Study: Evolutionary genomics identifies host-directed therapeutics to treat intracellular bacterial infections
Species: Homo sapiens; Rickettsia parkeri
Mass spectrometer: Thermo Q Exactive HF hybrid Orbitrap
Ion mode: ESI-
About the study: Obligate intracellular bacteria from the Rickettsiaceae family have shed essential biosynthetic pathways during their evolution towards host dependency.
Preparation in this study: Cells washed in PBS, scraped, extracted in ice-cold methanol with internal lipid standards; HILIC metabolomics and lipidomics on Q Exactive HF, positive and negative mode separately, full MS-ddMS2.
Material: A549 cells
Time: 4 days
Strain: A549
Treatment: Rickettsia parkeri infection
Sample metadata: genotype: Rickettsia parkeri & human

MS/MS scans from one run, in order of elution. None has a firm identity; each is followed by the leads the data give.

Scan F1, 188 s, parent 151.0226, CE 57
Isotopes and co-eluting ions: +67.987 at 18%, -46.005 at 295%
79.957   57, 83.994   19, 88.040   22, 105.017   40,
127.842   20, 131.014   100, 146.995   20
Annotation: Losses from the precursor: CH2O2 to 105.017.

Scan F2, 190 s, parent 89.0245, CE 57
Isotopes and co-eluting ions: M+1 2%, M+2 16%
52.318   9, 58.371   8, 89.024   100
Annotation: Composition C3H5O3-; not identified further. This scan alone may not settle the call.

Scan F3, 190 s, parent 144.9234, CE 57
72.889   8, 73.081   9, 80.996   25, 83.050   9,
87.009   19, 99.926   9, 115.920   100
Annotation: Likely iron adduct ion: FeC2HO4-. This scan alone may not settle the call. The spectrum may be mixed.

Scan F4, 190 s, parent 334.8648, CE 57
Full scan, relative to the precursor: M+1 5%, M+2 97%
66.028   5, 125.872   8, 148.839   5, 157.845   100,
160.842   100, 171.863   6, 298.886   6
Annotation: Likely inorganic or metal-containing ion.

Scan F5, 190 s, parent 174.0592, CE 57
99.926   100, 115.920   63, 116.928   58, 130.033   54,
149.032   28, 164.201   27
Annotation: Best ion formula, uncertain: C7H12NO2S-. This scan alone may not settle the call. Much of the strong signal is not assigned to this ion. The spectrum may be mixed.

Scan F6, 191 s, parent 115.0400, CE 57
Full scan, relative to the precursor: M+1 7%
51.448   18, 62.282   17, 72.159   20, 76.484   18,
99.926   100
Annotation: Composition C5H7O3-; not identified further. This scan alone may not settle the call. Much of the strong signal is not assigned to this ion.

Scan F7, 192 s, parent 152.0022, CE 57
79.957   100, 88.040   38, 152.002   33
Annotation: C3H6NO4S-; most likely C3H7NO4S as [M-H]-. No structure assigned.
Possible structures for C3H7NO4S [M-H]- (probability): 2-amino-1-oxopropane-1-sulfonic acid, CC(N)C(=O)S(=O)(=O)O, p=0.22; dimethylamino(oxo)methanesulfonic acid, CN(C)C(=O)S(=O)(=O)O, p=0.11; 2-(methylamino)-2-oxoethanesulfonic acid, CNC(=O)CS(=O)(=O)O, p=0.06; other, p=0.61

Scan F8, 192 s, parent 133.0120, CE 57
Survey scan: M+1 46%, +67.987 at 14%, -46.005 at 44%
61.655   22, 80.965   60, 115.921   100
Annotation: Likely inorganic or metal-containing ion. This scan alone may not settle the call.

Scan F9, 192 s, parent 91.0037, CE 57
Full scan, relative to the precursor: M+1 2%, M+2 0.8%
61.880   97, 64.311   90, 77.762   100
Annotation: Best ion formula, uncertain: C2H3O4-. This scan alone may not settle the call. Much of the strong signal is not assigned to this ion.

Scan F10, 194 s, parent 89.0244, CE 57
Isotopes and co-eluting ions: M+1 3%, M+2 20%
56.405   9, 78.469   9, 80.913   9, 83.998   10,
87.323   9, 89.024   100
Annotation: Composition C3H5O3-; not identified further. This scan alone may not settle the call.

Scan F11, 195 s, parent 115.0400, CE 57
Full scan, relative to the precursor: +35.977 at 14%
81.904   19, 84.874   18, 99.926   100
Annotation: Composition C5H7O3-; not identified further. Much of the strong signal is not assigned to this ion.

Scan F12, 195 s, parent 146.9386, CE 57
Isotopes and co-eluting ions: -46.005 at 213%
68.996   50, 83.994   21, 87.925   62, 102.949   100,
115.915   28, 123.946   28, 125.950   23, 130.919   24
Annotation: Likely iron adduct ion: FeC2H3O4-.

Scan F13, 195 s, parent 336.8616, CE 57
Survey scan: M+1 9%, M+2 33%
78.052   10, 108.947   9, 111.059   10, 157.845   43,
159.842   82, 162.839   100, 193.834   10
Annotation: Likely inorganic or metal-containing ion.

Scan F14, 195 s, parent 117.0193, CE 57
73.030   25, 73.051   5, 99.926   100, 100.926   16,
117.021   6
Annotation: C4H5O4-; most likely C4H6O4 as [M-H]-. No structure assigned. The spectrum may be mixed.

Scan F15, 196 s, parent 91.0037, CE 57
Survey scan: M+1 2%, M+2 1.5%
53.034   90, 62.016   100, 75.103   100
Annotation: Best ion formula, uncertain: C2H3O4-. Much of the strong signal is not assigned to this ion.

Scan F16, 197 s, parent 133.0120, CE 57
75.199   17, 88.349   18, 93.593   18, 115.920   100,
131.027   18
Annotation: Likely inorganic or metal-containing ion. This scan alone may not settle the call. The spectrum may be mixed.

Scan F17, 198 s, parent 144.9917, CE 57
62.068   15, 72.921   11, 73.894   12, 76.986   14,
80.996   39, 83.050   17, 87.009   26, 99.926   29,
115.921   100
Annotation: Best ion formula, uncertain: C3HF4O2-. This scan alone may not settle the call. Much of the strong signal is not assigned to this ion. The spectrum may be mixed.

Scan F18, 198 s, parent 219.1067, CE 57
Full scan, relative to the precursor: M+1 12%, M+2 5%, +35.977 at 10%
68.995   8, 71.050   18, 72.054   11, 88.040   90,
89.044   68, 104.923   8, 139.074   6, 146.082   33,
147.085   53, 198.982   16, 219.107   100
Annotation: Composition C9H16NO5-; not identified further. The selected precursor is its M+1 isotope peak.

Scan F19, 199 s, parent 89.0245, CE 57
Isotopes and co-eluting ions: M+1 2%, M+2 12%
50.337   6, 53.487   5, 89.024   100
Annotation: Composition C3H5O3-; not identified further. This scan alone may not settle the call.

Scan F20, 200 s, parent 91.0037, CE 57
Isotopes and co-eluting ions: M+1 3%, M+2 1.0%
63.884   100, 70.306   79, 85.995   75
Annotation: Best ion formula, uncertain: C2H3O4-. This scan alone may not settle the call. Much of the strong signal is not assigned to this ion.

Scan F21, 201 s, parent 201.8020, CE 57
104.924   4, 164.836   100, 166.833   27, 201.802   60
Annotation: Likely inorganic or metal-containing ion. This scan alone may not settle the call.

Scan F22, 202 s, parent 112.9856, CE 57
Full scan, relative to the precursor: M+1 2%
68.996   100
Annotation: Best ion formula, uncertain: C2H2NaO4-. This ion alone may not settle the call.

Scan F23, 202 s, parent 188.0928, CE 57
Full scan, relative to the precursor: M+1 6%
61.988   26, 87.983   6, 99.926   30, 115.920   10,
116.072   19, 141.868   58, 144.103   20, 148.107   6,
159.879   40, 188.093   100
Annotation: Fragment formulas: 144.103 C7H14NO2-, 116.072 C5H10NO2-. Composition C8H14NO4-; not identified further.

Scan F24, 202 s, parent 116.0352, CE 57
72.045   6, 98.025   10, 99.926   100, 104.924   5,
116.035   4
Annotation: Fragment formulas: 98.025 C4H4NO2-, 72.045 C3H6NO-. C4H6NO3-; most likely C4H7NO3 as [M-H]-. No structure assigned. The spectrum may be mixed.

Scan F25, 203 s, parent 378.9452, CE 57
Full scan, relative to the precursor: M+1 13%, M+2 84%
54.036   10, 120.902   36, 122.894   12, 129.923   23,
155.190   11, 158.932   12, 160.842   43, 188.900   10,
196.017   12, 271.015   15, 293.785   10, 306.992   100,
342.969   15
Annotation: Likely inorganic or metal-containing ion.

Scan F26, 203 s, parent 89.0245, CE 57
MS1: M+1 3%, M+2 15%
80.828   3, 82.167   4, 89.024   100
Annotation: Composition C3H5O3-; not identified further. This scan alone may not settle the call.

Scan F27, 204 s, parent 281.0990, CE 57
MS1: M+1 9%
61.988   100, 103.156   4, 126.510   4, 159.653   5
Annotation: Composition C9H17N2O8-; not identified further.

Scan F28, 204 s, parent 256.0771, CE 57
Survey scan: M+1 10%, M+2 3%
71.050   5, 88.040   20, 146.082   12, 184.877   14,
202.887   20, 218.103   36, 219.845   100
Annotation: Composition C9H17ClNO5-; not identified further. The selected precursor is its M+2 isotope peak.

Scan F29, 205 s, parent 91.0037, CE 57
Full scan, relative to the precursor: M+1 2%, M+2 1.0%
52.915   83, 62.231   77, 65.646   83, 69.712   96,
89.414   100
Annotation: Best ion formula, uncertain: C2H3O4-. This scan alone may not settle the call. Much of the strong signal is not assigned to this ion.
